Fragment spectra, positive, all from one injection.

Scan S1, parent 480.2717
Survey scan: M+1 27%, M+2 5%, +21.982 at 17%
55.0551 16 C4H7+
57.0347 11 C3H5O+
57.0710 9 C4H9+
67.0551 14 C5H7+
69.0707 18 C5H9+
79.0553 7 C6H7+
81.0707 16 C6H9+
83.0862 19 C6H11+
86.0974 6 C5H12N+
93.0708 10 C7H9+
95.0864 12 C7H11+
97.1022 10 C7H13+
103.0396 31 C4H7O3+
104.1073 19 C5H14NO+
111.0813 5 C7H11O+
113.0601 13 C6H9O2+
121.1017 10 C9H13+
339.2533 100
-> The ion is C22H43NO8P+. Likely class: Glycerophospholipids. (p = 0.97). Retention 74 s. Collision energy 40.

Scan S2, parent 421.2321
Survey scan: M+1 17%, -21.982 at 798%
75.9171 3
103.9985 3
118.0779 2 C9H10+•
141.0885 3 C6H14NaO2+
142.8244 3
146.9821 9 C2H5NaO4P+
221.0573 4
301.7943 8
321.1452 15 C12H27NaO6P+
352.1116 3
421.2331 100 precursor
-> Likely Tri(butoxyethyl)phosphate, CCCCOCCOP(=O)(OCCOCCCC)OCCOCCCC or a close isomer (C18H39O7P, [M+Na]+). Likely class: Organic phosphoric acids and derivatives. (p = 0.78). Retention 75 s. Collision energy 40.
Structure candidates for C18H39O7P [M+Na]+, most likely first: 49% Tri(butoxyethyl)phosphate, CCCCOCCOP(=O)(OCCOCCCC)OCCOCCCC; 24% tris[2-(2-methylpropoxy)ethyl] phosphate, CC(C)COCCOP(=O)(OCCOCC(C)C)OCCOCC(C)C; 5% tris[2-[(2-methylpropan-2-yl)oxy]ethyl] phosphate, CC(C)(C)OCCOP(=O)(OCCOC(C)(C)C)OCCOC(C)(C)C; 22% something else

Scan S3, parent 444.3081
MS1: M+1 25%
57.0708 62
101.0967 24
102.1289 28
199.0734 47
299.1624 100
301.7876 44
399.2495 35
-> Ion formula probably C20H47NO7P+. Retention 75 s. Collision energy 40.

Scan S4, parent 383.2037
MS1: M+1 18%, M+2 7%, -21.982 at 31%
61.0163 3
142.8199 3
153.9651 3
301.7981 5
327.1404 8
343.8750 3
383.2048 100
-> Ion formula probably C18H32NaO7+. Retention 75 s. Collision energy 40.

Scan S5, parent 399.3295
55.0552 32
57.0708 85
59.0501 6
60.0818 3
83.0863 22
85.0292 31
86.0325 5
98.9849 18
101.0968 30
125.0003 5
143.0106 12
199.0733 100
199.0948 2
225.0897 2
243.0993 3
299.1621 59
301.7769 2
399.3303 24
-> The ion is C23H44NO4+. The selected precursor is its M+1 isotope peak. (p = 0.98) The spectrum may be mixed. Retention 75 s. Collision energy 40.

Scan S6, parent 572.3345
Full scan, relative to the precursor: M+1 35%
60.0817 7 C3H10N+
71.0737 3
86.0972 32 C5H12N+
98.9846 3
104.1077 2
125.0002 22 C2H6O4P+
184.0735 100 C5H15NO4P+
301.7862 2
572.3422 3 precursor
-> Ion formula probably C29H51NO8P+. Retention 75 s. Collision energy 40.

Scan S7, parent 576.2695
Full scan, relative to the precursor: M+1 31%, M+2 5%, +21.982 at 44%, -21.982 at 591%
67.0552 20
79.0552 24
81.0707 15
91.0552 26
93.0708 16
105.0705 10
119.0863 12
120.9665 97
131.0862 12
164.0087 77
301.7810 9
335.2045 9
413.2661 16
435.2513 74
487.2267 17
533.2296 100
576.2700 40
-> Small ions: 131.0862 C10H11+, 119.0863 C9H11+, 105.0705 C8H9+, 93.0708 C7H9+, 91.0552 C7H7+, 81.0707 C6H9+, 79.0552 C6H7+, 67.0552 C5H7+. Often a marker: 91.0552 (benzyl or tropylium); isomers are possible. Formula: undetermined. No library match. Retention 75 s. Collision energy 40.

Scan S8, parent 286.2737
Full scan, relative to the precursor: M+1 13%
56.0505 3
57.0710 7 C4H9+
58.0660 100 C3H8N+
71.0865 6 C5H11+
76.0766 37 C3H10NO+
81.0710 4
95.0861 3
154.0427 2
235.7296 3
235.7626 2
255.2320 27
286.2753 38 precursor
-> Tentatively N-(2-hydroxypropyl)tetradecanamide, CCCCCCCCCCCCCC(=O)NCC(C)O or a related isomer (C17H35NO2, [M+H]+). Likely class: Fatty Acyls. (p = 0.54). Retention 75 s. Collision energy 40.
Structure candidates for C17H35NO2 [M+H]+, most likely first: 54% N-(2-hydroxypropyl)tetradecanamide, CCCCCCCCCCCCCC(=O)NCC(C)O; 46% something else

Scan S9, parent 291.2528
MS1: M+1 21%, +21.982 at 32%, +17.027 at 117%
57.0708 40 C4H9+
71.0863 27 C5H11+
85.1020 17 C6H13+
89.0605 100
133.0865 14
151.0966 67 C6H15O4+
245.1367 6
256.7707 6
272.2423 5
-> Likely 2-[2-(2-decoxyethoxy)ethoxy]ethanol, CCCCCCCCCCOCCOCCOCCO or a close isomer (C16H34O4, [M+H]+). Likely class: Organooxygen compounds. (p = 0.72). Retention 76 s. Collision energy 40.
Structure candidates for C16H34O4 [M+H]+, most likely first: 72% 2-[2-(2-decoxyethoxy)ethoxy]ethanol, CCCCCCCCCCOCCOCCOCCO; 28% something else

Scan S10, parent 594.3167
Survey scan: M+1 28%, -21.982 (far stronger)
57.0344 22 C3H5O+
71.0738 16
79.0548 17 C6H7+
86.0973 88 C5H12N+
91.0551 26 C7H7+
103.0389 22 C4H7O3+
104.0169 15
124.9992 18
146.9818 83 C2H5NaO4P+
186.9655 14 C2H4O8P+
247.1944 16 C16H25NO+•
253.0508 15 C15H9O4+
301.7938 32
338.7915 15
411.2514 60
477.5459 18
535.2465 100 C26H41NaO8P+
594.3173 43 precursor
-> Ion formula probably C29H50NNaO8P+. Retention 77 s. Collision energy 40.

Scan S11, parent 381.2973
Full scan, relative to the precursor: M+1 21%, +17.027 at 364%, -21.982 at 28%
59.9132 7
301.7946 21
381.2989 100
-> The ion is C21H42NaO4+. This ion alone may not settle the call. Retention 77 s. Collision energy 40.

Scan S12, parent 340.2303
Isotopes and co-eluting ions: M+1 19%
55.0553 3
58.9959 4 C2H3S+
67.0551 8 C5H7+
69.0708 13 C5H9+ from *CC=C(C)C
76.0224 8 C2H6NS+
79.0548 8 C6H7+
81.0707 100 C6H9+
93.0707 13 C7H9+
95.0863 28 C7H11+
107.0863 9 C8H11+
109.1017 11 C8H13+
119.0168 8 C4H7O2S+
121.1017 20 C9H13+
123.1174 6 C9H15+ from *C=C(C)CCC=C(C)C
135.1175 5 C10H15+
136.0430 32 C4H10NO2S+ from *SCC(N)C(=O)OC
137.1332 7 C10H17+ from *CC=C(C)CCC=C(C)C
149.1326 13 C11H17+
-> Likely S-[(2E,6E)-farnesyl]-cysteine methyl ester, COC(=O)C(N)CSCC=C(C)CCC=C(C)CCC=C(C)C (C19H33NO2S, [M+H]+). Likely class: Prenol lipids. (p = 0.77). Retention 77 s. Collision energy 40.
Structure candidates for C19H33NO2S [M+H]+, most likely first: 77% S-[(2E,6E)-farnesyl]-cysteine methyl ester, COC(=O)C(N)CSCC=C(C)CCC=C(C)CCC=C(C)C; 23% something else

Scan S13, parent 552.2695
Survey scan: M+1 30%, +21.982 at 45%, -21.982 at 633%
57.0345 23 C3H5O+
67.0552 16 C5H7+
79.0553 14 C6H7+
81.0707 13 C6H9+
91.0552 23 C7H7+
93.0706 9 C7H9+
95.0864 11 C7H11+
103.0399 24 C4H7O3+
105.0705 15 C8H9+
119.0861 11 C9H11+
120.9665 100
157.0508 9 C7H9O4+
164.0084 81 C2H8NNaO4P+
301.7942 9
411.2516 61 C24H36NaO4+
463.2212 18
509.2284 93
552.2717 43 precursor
-> The ion is C26H44NNaO8P+. Likely class: Glycerophospholipids. (p = 0.98). Retention 78 s. Collision energy 40.

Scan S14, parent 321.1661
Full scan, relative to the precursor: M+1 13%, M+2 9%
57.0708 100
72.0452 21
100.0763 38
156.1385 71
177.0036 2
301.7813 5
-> Small ions: 100.0763 C5H10NO+, 72.0452 C3H6NO+, 57.0708 C4H9+. Formula: undetermined. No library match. Retention 78 s. Collision energy 40.

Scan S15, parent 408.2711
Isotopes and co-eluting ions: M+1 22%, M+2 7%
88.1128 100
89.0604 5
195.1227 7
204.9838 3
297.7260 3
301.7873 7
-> Small ions: 89.0604 C4H9O2+, 88.1128 C5H14N+. Formula: undetermined. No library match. Retention 79 s. Collision energy 40.

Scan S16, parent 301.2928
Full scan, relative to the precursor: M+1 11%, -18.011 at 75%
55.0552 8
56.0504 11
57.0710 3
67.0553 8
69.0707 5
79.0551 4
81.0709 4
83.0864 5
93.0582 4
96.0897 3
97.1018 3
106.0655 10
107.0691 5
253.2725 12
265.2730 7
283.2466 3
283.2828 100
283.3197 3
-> The ion is C18H38NO2+. The selected precursor is its M+1 isotope peak. Retention 79 s. Collision energy 40.

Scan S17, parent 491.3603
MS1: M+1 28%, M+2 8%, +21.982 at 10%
60.0819 5 C3H10N+
86.0972 26 C5H12N+
104.1078 2
125.0002 18 C2H6O4P+
184.0737 100 C5H15NO4P+
228.2385 2
301.7784 8
301.8199 4
-> Likely formula C25H51N2O5P ([M+H]+, ion C25H52N2O5P+). (p = 0.79). Retention 79 s. Collision energy 40.

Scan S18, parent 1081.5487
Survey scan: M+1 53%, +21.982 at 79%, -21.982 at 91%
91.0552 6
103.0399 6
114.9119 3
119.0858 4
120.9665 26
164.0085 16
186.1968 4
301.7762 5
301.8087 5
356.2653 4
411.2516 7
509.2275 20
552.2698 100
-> Ion formula probably C52H88N2NaO16P2+. This ion alone may not settle the call. Much of the strong signal is not assigned to this ion. Retention 79 s. Collision energy 40.

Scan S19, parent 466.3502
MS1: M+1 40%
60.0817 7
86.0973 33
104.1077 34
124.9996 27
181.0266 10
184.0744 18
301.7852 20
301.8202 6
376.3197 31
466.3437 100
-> Small ions: 104.1077 C5H14NO+, 86.0973 C5H12N+, 60.0817 C3H10N+. Often a marker: 104.1077 (choline); isomers are possible. Formula candidates: C25H49NNaO5+, score 0.11. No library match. Retention 80 s. Collision energy 40.

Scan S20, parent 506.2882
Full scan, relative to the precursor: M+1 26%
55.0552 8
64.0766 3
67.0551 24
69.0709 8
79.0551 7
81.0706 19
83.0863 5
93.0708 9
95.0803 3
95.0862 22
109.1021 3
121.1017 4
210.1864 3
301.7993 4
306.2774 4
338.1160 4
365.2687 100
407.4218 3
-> Ion formula probably C24H45NO8P+. Retention 81 s. Collision energy 40.

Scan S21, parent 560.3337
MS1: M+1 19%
58.0120 3
60.0819 7 C3H10N+
72.1053 3
86.0971 31 C5H12N+
104.1080 4
125.0002 18 C2H6O4P+
133.0901 3
171.1830 3
184.0736 100 C5H15NO4P+
221.2446 3
301.7906 6
395.3374 3
555.1108 4
-> Likely formula C28H50NO8P ([M+H]+, ion C28H51NO8P+). Likely class: Glycerophospholipids. (p = 0.94). Retention 82 s. Collision energy 40.

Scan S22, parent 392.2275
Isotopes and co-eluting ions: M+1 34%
69.0346 9 C4H5O+
113.0603 100 C6H9O2+
140.0361 3
149.0239 5 C8H5O3+
150.0271 3
186.0514 3
224.8410 3
261.0159 3
301.7920 5
-> Tentatively C=C(C)C(=O)OCCOCCOCCOCCOCCOC(=O)C(=C)C or a related isomer (C18H30O8, [M+NH4]+). (p = 0.52). Retention 82 s. Collision energy 40.
Structure candidates for C18H30O8 [M+NH4]+, most likely first: 37% C=C(C)C(=O)OCCOCCOCCOCCOCCOC(=O)C(=C)C; 63% something else

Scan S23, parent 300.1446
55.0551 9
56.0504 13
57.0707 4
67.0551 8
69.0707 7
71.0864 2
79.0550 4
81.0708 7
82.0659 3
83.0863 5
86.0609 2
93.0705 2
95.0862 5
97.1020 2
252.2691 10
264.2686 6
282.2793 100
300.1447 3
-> Small ions: 81.0708 C6H9+, 69.0707 C5H9+, 67.0551 C5H7+, 56.0504 C3H6N+, 55.0551 C4H7+. Formula: undetermined. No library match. The spectrum may be mixed. Retention 82 s. Collision energy 40.

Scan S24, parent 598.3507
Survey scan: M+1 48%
59.0331 2
60.0817 6 C3H10N+
62.9087 2
71.0738 3
86.0972 33 C5H12N+
98.9851 5 H4O4P+
104.1081 3
125.0002 21 C2H6O4P+
184.0736 100 C5H15NO4P+
227.9419 2
482.8284 2
598.3464 3
-> Ion formula probably C31H53NO8P+. Likely class: Glycerophospholipids. (p = 0.75). Retention 82 s. Collision energy 40.

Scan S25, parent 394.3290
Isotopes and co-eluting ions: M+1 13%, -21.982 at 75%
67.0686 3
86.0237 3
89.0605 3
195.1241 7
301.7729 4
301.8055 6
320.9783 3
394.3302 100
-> The ion is C22H45NNaO3+. This ion alone may not settle the call. Retention 83 s. Collision energy 40.

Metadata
Source: Homo sapiens
Mass spectrometer: Thermo Q Exactive HF hybrid Orbitrap
Material: A549 cells
Strain: A549
Treatment: mock infection (DMEM only)
Time: 4 days
Title: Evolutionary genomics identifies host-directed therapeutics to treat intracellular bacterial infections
